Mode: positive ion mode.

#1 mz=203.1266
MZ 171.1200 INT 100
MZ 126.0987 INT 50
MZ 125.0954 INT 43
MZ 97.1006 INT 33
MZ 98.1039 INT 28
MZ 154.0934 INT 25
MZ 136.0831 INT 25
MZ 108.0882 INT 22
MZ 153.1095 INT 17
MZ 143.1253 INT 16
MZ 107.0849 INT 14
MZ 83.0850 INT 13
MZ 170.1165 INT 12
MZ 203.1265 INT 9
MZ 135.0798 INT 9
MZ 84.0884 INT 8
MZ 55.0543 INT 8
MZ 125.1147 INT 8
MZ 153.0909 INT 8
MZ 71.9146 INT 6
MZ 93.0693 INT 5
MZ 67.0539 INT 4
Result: Ion formula C10H19O4+; adduct and structure open. Some main peaks are unassigned, so the spectrum may be mixed. It comes off at 5.3 min.

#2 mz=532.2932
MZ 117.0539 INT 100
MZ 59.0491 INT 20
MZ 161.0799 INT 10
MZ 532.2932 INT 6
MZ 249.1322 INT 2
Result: Assigned ions: 161.0799 C7H13O4+, 117.0539 C5H9O3+, 59.0491 C3H7O+. [M+NH4]+ of C22H42O13, probably COC(=O)COCCOCCOCCOCCOCCOCCOCCOCCOCC(=O)OC. Class: Carboxylic acids and derivatives. (p = 0.74). It comes off at 5.3 min.
Candidates for C22H42O13 [M+NH4]+, with the chance of each: COC(=O)COCCOCCOCCOCCOCCOCCOCCOCCOCC(=O)OC 74% | O=C(O)CCOCCOCCOCCOCCOCCOCCOCCOCCOCCC(=O)O 3% | not listed 23%

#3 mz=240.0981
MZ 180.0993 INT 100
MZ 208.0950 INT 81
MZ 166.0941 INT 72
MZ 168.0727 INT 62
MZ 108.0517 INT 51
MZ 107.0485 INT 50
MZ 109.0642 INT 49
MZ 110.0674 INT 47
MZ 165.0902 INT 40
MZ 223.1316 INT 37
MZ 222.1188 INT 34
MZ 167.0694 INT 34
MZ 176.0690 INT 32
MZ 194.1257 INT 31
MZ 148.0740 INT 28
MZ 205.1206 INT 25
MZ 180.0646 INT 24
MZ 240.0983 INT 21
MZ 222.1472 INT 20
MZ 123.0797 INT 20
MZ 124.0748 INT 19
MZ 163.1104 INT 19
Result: Ion formula probably C10H19KNO3+. Another ion of the same compound would help confirm this. It comes off at 5.3 min.

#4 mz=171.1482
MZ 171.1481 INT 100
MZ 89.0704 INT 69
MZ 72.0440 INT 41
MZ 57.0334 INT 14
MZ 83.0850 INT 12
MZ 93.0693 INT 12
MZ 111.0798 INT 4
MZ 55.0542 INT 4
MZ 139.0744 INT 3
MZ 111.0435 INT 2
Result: Likely formula C9H18N2O ([M+H]+, ion C9H19N2O+). (p = 0.87). It comes off at 5.3 min.
Candidates for C9H18N2O [M+H]+, with the chance of each: 3-Cyclohexyl-1,1-dimethylurea, CN(C)C(=O)NC1CCCCC1 27% | not listed 73%

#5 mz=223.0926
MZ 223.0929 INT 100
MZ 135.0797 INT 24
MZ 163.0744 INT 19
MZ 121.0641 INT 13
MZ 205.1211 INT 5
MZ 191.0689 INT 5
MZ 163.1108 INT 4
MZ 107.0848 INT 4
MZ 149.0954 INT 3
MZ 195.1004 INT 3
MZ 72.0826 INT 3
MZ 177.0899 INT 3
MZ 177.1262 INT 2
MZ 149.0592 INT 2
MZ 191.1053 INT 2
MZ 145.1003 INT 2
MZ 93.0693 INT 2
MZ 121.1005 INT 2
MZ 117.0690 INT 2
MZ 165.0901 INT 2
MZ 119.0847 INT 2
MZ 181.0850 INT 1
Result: Likely formula C10H16O4 ([M+Na]+, ion C10H16NaO4+). (p = 0.86). It comes off at 5.3 min.

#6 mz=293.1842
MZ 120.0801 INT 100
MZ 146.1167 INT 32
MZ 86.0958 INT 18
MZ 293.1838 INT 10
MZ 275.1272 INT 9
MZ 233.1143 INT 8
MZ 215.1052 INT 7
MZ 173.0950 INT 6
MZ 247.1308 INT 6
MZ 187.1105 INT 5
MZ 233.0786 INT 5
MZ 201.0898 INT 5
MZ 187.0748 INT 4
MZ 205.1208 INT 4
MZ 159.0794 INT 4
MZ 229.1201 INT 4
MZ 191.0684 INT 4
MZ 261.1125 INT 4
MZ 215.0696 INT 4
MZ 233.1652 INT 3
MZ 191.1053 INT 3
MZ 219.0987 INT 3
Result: Fragments: 146.1167 C7H16NO2+, 120.0801 C8H10N+, 86.0958 C5H12N+. Tentatively COC(=O)C(CC(C)C)NC(=O)C(N)Cc1ccccc1 or a related isomer (C16H24N2O3, [M+H]+). Class: Carboxylic acids and derivatives. (p = 0.51). It comes off at 5.3 min.
Candidates for C16H24N2O3 [M+H]+, with the chance of each: COC(=O)C(CC(C)C)NC(=O)C(N)Cc1ccccc1 36% | not listed 64%

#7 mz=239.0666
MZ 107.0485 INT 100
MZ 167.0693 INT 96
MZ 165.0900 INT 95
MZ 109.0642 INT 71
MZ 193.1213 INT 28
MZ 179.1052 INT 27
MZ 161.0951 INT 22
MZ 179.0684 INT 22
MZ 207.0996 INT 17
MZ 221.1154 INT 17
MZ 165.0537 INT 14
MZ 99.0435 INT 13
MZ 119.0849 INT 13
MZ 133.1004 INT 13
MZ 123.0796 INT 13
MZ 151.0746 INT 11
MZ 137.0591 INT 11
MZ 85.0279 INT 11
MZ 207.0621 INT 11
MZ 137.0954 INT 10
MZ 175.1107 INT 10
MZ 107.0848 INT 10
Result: Likely formula C10H16O4 ([M+K]+, ion C10H16KO4+). Another ion of the same compound would help confirm this. (p = 0.80). It comes off at 5.3 min.

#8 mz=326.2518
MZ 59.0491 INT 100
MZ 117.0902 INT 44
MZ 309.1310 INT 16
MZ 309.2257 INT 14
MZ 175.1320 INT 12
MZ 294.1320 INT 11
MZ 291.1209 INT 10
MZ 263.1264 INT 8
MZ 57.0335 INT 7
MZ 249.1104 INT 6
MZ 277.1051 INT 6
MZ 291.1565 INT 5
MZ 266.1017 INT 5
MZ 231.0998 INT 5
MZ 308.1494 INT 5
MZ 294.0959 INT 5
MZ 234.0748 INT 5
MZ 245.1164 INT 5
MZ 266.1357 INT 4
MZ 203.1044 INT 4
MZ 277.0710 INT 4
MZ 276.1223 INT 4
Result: Peaks explained: 309.2257 C15H33O6+, 175.1320 C9H19O3+, 117.0902 C6H13O2+, 59.0491 C3H7O+, 57.0335 C3H5O+. Likely PPG (5), CC(O)COC(C)COC(C)COC(C)COC(C)CO or a close isomer (C15H32O6, [M+NH4]+). Class: Organooxygen compounds. (p = 0.85). It comes off at 5.3 min.
Candidates for C15H32O6 [M+NH4]+, with the chance of each: PPG (5), CC(O)COC(C)COC(C)COC(C)COC(C)CO 41% | OCCCOCCCOCCCOCCCOCCCO 7% | CC(O)COC(C)COCC(C)OCC(C)OCC(C)O 5% | CC(O)COCC(C)OC(C)COCC(C)OC(C)CO 4% | not listed 43%

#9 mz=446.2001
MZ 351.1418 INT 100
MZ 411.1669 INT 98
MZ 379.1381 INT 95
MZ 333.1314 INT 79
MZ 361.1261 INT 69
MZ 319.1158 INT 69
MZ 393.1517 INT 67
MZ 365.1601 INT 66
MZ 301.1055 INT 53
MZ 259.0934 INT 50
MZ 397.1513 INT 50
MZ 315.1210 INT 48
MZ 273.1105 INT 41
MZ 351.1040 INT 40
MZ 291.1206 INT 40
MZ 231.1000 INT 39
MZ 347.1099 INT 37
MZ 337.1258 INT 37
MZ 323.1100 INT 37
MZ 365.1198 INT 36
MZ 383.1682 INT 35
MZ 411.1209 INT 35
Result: Fragment formulas: 393.1517 C20H25O8+, 361.1261 C19H21O7+, 351.1418 C18H23O7+, 333.1314 C18H21O6+, 319.1158 C17H19O6+, 301.1055 C17H17O5+. Likely formula C20H28O10 ([M+NH4]+, ion C20H32NO10+). (p = 0.87). It comes off at 5.3 min.

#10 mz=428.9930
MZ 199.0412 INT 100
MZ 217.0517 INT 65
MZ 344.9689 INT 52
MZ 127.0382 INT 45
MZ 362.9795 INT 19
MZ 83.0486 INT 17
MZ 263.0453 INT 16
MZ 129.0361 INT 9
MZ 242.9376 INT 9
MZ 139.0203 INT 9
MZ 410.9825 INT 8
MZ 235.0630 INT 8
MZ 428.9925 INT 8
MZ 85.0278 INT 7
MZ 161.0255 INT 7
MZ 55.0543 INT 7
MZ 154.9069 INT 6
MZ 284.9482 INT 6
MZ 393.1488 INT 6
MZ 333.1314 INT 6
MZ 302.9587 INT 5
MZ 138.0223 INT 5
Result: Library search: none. No formula scored well. Fragments with one fitting formula: 127.0382 C6H7O3+, 85.0278 C4H5O2+, 83.0486 C5H7O+. It comes off at 5.3 min.

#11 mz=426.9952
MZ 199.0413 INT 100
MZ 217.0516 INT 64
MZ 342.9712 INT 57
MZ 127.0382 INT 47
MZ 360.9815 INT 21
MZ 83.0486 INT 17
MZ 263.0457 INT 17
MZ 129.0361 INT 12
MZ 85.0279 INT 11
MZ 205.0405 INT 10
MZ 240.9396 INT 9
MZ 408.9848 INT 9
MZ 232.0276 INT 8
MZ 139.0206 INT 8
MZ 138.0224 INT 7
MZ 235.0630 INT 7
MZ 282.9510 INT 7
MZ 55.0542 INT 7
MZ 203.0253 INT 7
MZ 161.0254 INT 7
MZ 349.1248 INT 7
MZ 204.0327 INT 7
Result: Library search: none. Candidate ion formulas, none certain: C15H11F3KN2O5S+ 0.11. Fragments with one fitting formula: 127.0382 C6H7O3+, 85.0279 C4H5O2+, 83.0486 C5H7O+. It comes off at 5.3 min.

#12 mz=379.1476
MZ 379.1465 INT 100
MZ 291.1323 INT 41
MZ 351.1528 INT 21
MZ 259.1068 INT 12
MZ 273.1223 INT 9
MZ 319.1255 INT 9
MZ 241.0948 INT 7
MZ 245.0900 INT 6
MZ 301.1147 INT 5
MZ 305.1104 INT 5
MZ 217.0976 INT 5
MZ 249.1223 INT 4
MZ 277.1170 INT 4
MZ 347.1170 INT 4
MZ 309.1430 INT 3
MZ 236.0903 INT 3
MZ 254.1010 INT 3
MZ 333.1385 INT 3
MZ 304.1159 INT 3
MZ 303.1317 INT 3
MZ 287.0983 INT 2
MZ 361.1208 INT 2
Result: Ion formula probably C18H23N2O7+. (p = 0.89). It comes off at 5.4 min.

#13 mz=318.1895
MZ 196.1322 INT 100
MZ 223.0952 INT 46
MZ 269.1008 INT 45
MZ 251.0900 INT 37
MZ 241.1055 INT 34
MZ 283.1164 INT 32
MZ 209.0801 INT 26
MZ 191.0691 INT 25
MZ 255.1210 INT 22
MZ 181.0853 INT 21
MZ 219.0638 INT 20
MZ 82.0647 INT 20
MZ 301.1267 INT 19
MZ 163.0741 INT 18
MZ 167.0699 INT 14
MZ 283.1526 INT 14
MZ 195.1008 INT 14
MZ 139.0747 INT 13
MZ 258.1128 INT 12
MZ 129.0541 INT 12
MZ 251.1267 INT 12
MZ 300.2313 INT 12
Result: Fragments: 255.1210 C13H19O5+, 241.1055 C12H17O5+, 223.0952 C12H15O4+, 196.1322 C11H18NO2+, 167.0699 C9H11O3+, 163.0741 C10H11O2+. Ion formula probably C15H28NO6+. (p = 0.52). It comes off at 5.4 min.

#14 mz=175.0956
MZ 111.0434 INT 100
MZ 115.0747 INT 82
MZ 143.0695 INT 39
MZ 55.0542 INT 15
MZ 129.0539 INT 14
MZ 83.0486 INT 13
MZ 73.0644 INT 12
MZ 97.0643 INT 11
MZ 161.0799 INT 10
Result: [M+H]+ of C8H14O4, probably Dimethyl adipate, COC(=O)CCCCC(=O)OC. Class: Fatty Acyls. (p = 0.76). It comes off at 5.5 min.
Candidates for C8H14O4 [M+H]+, with the chance of each: Dimethyl adipate, COC(=O)CCCCC(=O)OC 76% | not listed 24%

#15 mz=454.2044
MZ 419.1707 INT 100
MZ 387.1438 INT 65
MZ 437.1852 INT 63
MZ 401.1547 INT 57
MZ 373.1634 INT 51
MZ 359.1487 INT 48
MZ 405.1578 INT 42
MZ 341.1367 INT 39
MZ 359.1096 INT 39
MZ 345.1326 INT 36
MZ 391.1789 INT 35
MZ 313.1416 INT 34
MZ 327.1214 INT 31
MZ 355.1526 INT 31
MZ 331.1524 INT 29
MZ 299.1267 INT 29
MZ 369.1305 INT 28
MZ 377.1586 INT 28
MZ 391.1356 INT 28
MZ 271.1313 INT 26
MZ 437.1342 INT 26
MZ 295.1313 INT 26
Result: Likely formula C22H28O9 ([M+NH4]+, ion C22H32NO9+). It comes off at 5.5 min.

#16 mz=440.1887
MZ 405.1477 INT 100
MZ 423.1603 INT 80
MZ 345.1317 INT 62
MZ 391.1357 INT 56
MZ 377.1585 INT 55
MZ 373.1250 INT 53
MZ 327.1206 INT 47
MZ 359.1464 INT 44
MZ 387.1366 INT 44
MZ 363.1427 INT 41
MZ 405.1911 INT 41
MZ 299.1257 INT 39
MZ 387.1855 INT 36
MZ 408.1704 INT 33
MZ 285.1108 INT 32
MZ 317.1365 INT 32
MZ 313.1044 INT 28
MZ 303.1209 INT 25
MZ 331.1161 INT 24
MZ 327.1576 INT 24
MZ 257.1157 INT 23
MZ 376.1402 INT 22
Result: Ion formula C21H30NO9+; adduct and structure open. (p = 0.99). It comes off at 5.5 min.

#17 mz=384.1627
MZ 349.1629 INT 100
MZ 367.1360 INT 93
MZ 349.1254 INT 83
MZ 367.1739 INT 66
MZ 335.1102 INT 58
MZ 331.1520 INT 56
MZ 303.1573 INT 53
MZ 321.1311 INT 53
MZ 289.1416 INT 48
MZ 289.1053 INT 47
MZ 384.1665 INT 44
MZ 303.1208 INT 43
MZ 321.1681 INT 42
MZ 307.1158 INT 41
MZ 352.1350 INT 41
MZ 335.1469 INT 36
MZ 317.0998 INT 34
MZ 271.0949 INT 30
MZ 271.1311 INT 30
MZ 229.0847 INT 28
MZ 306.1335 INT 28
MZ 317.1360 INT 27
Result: Likely formula C18H22O8 ([M+NH4]+, ion C18H26NO8+). (p = 0.97). It comes off at 5.5 min.

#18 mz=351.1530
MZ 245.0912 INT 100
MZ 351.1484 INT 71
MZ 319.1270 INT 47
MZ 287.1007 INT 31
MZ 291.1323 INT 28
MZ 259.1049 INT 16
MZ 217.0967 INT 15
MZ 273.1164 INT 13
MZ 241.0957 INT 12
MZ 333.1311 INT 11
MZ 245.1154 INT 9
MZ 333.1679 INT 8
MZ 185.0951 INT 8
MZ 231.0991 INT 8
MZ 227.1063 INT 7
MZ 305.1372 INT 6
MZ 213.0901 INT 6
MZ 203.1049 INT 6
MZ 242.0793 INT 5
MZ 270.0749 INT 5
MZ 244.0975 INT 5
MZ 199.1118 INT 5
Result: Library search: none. Candidate ion formulas, none certain: C17H23N2O6+ 0.47. Neutral losses: CH4O to 319.1270, C2H4O2 to 291.1323. It comes off at 5.6 min.

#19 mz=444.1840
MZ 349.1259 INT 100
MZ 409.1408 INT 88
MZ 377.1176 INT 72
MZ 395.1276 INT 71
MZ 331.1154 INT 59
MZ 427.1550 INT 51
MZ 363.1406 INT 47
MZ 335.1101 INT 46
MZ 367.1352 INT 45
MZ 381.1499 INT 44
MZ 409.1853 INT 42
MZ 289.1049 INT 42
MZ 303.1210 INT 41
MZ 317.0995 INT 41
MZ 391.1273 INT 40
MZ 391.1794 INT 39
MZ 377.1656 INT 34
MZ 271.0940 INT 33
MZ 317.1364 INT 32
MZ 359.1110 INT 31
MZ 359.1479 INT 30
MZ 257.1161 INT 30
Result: Ion formula C20H30NO10+; adduct and structure open. A better scan would help confirm this. (p = 0.98). It comes off at 5.6 min.

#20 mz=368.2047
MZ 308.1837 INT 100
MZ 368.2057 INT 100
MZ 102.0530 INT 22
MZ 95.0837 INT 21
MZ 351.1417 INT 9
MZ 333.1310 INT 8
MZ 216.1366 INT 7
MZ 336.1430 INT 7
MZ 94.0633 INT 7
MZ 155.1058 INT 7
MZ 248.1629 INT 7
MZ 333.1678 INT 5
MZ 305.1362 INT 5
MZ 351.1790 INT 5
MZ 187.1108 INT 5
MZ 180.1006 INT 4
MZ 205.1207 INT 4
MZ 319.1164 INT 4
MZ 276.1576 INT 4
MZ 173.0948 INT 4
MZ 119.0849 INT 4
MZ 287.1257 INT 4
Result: Likely formula C19H29NO6 ([M+H]+, ion C19H30NO6+). (p = 0.79). It comes off at 5.6 min.

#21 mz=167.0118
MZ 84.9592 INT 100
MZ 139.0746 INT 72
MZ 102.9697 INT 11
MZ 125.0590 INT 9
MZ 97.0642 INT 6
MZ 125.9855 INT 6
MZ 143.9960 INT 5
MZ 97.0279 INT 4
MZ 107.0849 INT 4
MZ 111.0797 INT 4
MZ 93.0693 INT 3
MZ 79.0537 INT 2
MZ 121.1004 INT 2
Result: Likely calcium adduct ion: CaC5H7N2O2+. A better scan would help confirm this. (p = 0.74). It comes off at 5.6 min.

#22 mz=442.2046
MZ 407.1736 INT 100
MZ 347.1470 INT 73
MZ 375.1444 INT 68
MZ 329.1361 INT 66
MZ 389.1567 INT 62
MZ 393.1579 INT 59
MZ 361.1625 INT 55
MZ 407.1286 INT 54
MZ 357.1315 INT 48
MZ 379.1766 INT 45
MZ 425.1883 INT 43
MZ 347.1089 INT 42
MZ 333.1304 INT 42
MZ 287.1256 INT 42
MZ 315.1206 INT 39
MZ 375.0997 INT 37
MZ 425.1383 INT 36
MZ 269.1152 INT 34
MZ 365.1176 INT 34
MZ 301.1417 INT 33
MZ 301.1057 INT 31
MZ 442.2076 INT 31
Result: Ion formula C21H32NO9+; adduct and structure open. A better scan would help confirm this. It comes off at 5.6 min.

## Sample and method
Listed for the study as a whole: environmental samples, Synechococcus
Mass spectrometer: Q Exactive Plus
Preparation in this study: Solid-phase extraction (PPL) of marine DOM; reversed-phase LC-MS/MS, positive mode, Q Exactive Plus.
Method: positive mode MS2, Q Exactive Plus
Material: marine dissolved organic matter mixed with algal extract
Dataset: DOM Inter-Laboratory-LCMS-2021-Lab030
Repository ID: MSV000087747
